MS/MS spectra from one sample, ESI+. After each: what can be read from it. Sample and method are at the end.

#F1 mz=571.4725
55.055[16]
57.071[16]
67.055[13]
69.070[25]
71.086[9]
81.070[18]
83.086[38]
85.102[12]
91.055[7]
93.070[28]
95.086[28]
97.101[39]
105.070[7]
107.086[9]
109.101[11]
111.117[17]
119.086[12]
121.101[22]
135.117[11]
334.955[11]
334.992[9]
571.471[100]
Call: Ion formula probably C37H63O4+. Eluted at 6.8 min.
Peak formulas, by exact mass: 55.055 = C4H7+; 57.071 = C4H9+; 67.055 = C5H7+; 69.070 = C5H9+; 71.086 = C5H11+; 81.070 = C6H9+; 83.086 = C6H11+; 85.102 = C6H13+; 91.055 = C7H7+; 93.070 = C7H9+; 95.086 = C7H11+; 97.101 = C7H13+; 105.070 = C8H9+; 107.086 = C8H11+; 109.101 = C8H13+; 111.117 = C8H15+; 119.086 = C9H11+; 121.101 = C9H13+; 135.117 = C10H15+; 571.471 = precursor

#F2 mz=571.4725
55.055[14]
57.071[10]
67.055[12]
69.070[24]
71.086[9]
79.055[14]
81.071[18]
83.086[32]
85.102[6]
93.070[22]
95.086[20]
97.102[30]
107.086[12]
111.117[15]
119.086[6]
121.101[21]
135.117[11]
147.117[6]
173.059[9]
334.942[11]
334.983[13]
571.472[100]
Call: Ion formula probably C37H63O4+. Eluted at 6.8 min.
Peak formulas, by exact mass: 55.055 = C4H7+; 57.071 = C4H9+; 67.055 = C5H7+; 69.070 = C5H9+; 71.086 = C5H11+; 79.055 = C6H7+; 81.071 = C6H9+; 83.086 = C6H11+; 85.102 = C6H13+; 93.070 = C7H9+; 95.086 = C7H11+; 97.102 = C7H13+; 107.086 = C8H11+; 111.117 = C8H15+; 119.086 = C9H11+; 121.101 = C9H13+; 135.117 = C10H15+; 147.117 = C11H15+; 173.059 = C11H9O2+; 571.472 = precursor

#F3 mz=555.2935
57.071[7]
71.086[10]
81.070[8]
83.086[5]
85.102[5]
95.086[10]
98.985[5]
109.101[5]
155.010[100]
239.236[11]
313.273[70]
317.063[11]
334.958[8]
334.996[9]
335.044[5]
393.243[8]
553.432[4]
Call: Probably LPI 16:0, C25H49O12P, as [M+H-H2O]+. Eluted at 6.8 min.
Peak formulas, by exact mass: 57.071 = C4H9+; 71.086 = C5H11+; 81.070 = C6H9+; 83.086 = C6H11+; 85.102 = C6H13+; 95.086 = C7H11+; 98.985 = H4O4P+; 109.101 = C8H13+; 155.010 = C3H8O5P+; 239.236 = C16H31O+; 313.273 = C19H37O3+; 317.063 = C9H18O10P+

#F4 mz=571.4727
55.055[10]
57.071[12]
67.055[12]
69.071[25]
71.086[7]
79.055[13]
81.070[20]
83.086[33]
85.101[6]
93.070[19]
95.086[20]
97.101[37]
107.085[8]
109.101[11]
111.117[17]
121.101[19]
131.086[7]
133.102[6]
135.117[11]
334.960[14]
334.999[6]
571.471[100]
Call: Ion formula probably C37H63O4+. Eluted at 6.8 min.
Peak formulas, by exact mass: 55.055 = C4H7+; 57.071 = C4H9+; 67.055 = C5H7+; 69.071 = C5H9+; 71.086 = C5H11+; 79.055 = C6H7+; 81.070 = C6H9+; 83.086 = C6H11+; 85.101 = C6H13+; 93.070 = C7H9+; 95.086 = C7H11+; 97.101 = C7H13+; 107.085 = C8H11+; 109.101 = C8H13+; 111.117 = C8H15+; 121.101 = C9H13+; 131.086 = C10H11+; 133.102 = C10H13+; 135.117 = C10H15+; 571.471 = precursor

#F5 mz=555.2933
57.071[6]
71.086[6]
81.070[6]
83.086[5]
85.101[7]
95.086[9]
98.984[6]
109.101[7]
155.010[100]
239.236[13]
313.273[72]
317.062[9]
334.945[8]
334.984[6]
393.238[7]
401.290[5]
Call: Probably LPI 16:0, C25H49O12P, as [M+H-H2O]+. Eluted at 6.9 min.
Peak formulas, by exact mass: 57.071 = C4H9+; 71.086 = C5H11+; 81.070 = C6H9+; 83.086 = C6H11+; 85.101 = C6H13+; 95.086 = C7H11+; 98.984 = H4O4P+; 109.101 = C8H13+; 155.010 = C3H8O5P+; 239.236 = C16H31O+; 313.273 = C19H37O3+; 317.062 = C9H18O10P+; 401.290 = C22H41O6+

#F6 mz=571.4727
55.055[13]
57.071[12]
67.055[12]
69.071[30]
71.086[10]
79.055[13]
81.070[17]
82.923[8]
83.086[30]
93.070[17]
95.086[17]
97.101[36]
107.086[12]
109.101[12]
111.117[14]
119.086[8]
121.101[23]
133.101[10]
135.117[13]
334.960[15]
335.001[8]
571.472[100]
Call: Ion formula probably C37H63O4+. Eluted at 6.9 min.
Peak formulas, by exact mass: 55.055 = C4H7+; 57.071 = C4H9+; 67.055 = C5H7+; 69.071 = C5H9+; 71.086 = C5H11+; 79.055 = C6H7+; 81.070 = C6H9+; 83.086 = C6H11+; 93.070 = C7H9+; 95.086 = C7H11+; 97.101 = C7H13+; 107.086 = C8H11+; 109.101 = C8H13+; 111.117 = C8H15+; 119.086 = C9H11+; 121.101 = C9H13+; 133.101 = C10H13+; 135.117 = C10H15+; 571.472 = precursor

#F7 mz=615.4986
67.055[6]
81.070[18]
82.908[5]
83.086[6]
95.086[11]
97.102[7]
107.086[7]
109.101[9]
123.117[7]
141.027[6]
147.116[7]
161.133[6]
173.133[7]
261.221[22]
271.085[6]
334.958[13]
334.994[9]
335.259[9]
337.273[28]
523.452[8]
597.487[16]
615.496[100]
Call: Ion formula probably C39H67O5+. Eluted at 6.9 min.
Peak formulas, by exact mass: 67.055 = C5H7+; 81.070 = C6H9+; 83.086 = C6H11+; 95.086 = C7H11+; 97.102 = C7H13+; 107.086 = C8H11+; 109.101 = C8H13+; 123.117 = C9H15+; 147.116 = C11H15+; 161.133 = C12H17+; 173.133 = C13H17+; 261.221 = C18H29O+; 335.259 = C21H35O3+; 337.273 = C21H37O3+; 523.452 = C36H59O2+; 597.487 = C39H65O4+; 615.496 = precursor

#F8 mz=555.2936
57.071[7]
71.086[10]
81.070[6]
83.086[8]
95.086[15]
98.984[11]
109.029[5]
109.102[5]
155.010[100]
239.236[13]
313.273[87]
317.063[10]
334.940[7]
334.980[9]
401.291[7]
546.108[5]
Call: Probably LPI 16:0, C25H49O12P, as [M+H-H2O]+. Eluted at 6.9 min.
Peak formulas, by exact mass: 57.071 = C4H9+; 71.086 = C5H11+; 81.070 = C6H9+; 83.086 = C6H11+; 95.086 = C7H11+; 98.984 = H4O4P+; 109.029 = C6H5O2+; 109.102 = C8H13+; 155.010 = C3H8O5P+; 239.236 = C16H31O+; 313.273 = C19H37O3+; 317.063 = C9H18O10P+; 401.291 = C22H41O6+

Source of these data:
Source: Hemerocallis
Mass spectrometer: Orbitrap Fusion
Setting: botanical garden, adult live plants
Material: leaf
Title: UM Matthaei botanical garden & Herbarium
